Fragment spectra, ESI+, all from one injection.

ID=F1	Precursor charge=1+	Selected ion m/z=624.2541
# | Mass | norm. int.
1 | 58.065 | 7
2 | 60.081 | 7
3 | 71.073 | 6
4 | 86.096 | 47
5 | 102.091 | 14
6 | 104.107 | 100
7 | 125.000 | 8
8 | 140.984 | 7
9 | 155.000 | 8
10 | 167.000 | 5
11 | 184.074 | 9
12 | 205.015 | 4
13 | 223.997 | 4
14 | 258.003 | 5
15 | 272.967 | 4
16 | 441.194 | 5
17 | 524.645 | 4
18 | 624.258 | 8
Tentative composition C32H38N3O10+. RT = 7.3 min.
Annotated peaks: 624.258 C32H38N3O10+ (precursor) | 104.107 C5H14NO+ | 102.091 C5H12NO+ | 86.096 C5H12N+ | 60.081 C3H10N+ | 58.065 C3H8N+

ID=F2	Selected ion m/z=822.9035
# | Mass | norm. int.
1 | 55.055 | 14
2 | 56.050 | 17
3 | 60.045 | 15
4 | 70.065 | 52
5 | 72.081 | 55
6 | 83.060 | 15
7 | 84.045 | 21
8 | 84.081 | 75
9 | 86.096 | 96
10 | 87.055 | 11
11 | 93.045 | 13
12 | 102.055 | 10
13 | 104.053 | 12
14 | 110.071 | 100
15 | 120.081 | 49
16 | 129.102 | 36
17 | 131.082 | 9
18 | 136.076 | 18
Low-mass fragments fit 136.076 C8H10NO+, 129.102 C6H13N2O+, 120.081 C8H10N+, 110.071 C5H8N3+, 102.055 C4H8NO2+, 93.045 C5H5N2+, 87.055 C3H7N2O+, 86.096 C5H12N+, 84.081 C5H10N+, 84.045 C4H6NO+, 83.060 C4H7N2+, 72.081 C4H10N+, 70.065 C4H8N+, 60.045 C2H6NO+, 56.050 C3H6N+, 55.055 C4H7+. Possible markers: 136.076 (tyrosine immonium), 120.081 (phenylalanine immonium), 110.071 (histidine immonium). Formula: undetermined. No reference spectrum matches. RT = 5.9 min

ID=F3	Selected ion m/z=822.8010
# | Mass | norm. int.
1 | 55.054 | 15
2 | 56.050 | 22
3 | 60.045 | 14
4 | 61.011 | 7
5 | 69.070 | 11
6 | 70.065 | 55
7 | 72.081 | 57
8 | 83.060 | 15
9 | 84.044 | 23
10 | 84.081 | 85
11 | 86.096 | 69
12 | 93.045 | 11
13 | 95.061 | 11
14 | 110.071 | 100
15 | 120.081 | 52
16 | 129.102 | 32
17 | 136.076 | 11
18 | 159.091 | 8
Low-mass fragments fit 159.091 C10H11N2+, 136.076 C8H10NO+, 129.102 C6H13N2O+, 120.081 C8H10N+, 110.071 C5H8N3+, 95.061 C5H7N2+, 93.045 C5H5N2+, 86.096 C5H12N+, 84.081 C5H10N+, 84.044 C4H6NO+, 83.060 C4H7N2+, 72.081 C4H10N+, 70.065 C4H8N+, 69.070 C5H9+, 60.045 C2H6NO+, 56.050 C3H6N+, 55.054 C4H7+. Possible markers: 120.081 (phenylalanine immonium), 110.071 (histidine immonium), 86.096 (leucine or isoleucine immonium). Formula: undetermined. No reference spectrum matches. RT = 6.5 min

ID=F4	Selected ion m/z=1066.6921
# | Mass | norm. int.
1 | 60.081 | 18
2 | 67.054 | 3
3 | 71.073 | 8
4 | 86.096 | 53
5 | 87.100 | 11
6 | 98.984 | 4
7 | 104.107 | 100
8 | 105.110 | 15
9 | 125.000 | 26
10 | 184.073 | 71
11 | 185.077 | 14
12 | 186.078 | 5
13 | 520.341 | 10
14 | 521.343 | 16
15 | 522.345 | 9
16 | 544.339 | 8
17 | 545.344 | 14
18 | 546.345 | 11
Low-mass fragments fit 104.107 C5H14NO+, 86.096 C5H12N+, 60.081 C3H10N+. Possible markers: 104.107 (choline). Formula: undetermined. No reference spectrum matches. RT = 7.3 min

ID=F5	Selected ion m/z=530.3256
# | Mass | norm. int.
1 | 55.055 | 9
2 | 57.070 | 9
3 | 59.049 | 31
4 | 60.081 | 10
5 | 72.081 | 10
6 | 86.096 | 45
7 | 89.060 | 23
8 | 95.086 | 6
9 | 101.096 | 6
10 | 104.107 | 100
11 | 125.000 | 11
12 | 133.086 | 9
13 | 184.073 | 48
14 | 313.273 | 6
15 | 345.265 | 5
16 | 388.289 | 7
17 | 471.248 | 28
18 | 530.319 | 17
Ranked ion formulas (unconfirmed): C34H44NO4+, score 0.53. Assuming C34H44NO4+: assigned ions: 104.107 C5H14NO+, 101.096 C6H13O+, 95.086 C7H11+, 86.096 C5H12N+, 72.081 C4H10N+, 60.081 C3H10N+, 59.049 C3H7O+, 57.070 C4H9+, 55.055 C4H7+. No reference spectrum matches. RT = 7.4 min

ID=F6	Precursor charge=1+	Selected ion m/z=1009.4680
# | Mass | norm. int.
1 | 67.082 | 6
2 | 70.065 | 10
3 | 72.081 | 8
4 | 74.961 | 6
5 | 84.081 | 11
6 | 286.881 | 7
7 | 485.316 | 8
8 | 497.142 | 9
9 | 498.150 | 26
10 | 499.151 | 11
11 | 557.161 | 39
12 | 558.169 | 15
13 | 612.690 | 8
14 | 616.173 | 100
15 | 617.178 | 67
Low-mass fragments fit 84.081 C5H10N+, 72.081 C4H10N+, 70.065 C4H8N+. Formula: undetermined. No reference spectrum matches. RT = 6.2 min

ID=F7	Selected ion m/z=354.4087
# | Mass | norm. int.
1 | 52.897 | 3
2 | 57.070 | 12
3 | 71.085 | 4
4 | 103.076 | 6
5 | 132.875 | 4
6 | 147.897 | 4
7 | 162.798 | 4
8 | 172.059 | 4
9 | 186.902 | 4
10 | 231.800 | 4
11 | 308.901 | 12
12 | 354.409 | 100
Tentative composition C24H52N+. RT = 8.1 min

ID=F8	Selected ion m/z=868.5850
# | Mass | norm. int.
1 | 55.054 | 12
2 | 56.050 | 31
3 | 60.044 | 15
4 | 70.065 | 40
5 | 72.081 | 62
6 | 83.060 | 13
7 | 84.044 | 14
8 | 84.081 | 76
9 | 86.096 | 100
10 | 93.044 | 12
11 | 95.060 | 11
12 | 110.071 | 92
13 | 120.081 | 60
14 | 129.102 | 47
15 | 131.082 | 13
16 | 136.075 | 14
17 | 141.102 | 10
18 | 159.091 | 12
Low-mass fragments fit 159.091 C10H11N2+, 141.102 C7H13N2O+, 136.075 C8H10NO+, 131.082 C5H11N2O2+, 129.102 C6H13N2O+, 120.081 C8H10N+, 110.071 C5H8N3+, 95.060 C5H7N2+, 93.044 C5H5N2+, 86.096 C5H12N+, 84.081 C5H10N+, 84.044 C4H6NO+, 83.060 C4H7N2+, 72.081 C4H10N+, 70.065 C4H8N+, 60.044 C2H6NO+, 56.050 C3H6N+, 55.054 C4H7+. Possible markers: 120.081 (phenylalanine immonium), 110.071 (histidine immonium), 86.096 (leucine or isoleucine immonium). Formula: undetermined. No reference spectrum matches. RT = 6.7 min

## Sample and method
Source: Mus musculus
Instrument: Q Exactive
Study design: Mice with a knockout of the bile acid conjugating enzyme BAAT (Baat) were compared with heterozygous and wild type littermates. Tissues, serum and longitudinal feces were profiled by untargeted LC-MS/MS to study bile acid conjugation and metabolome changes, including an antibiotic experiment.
Material: blood serum
Extract: 70% methanol
Project: BAAT knockout mouse metabolome
MassIVE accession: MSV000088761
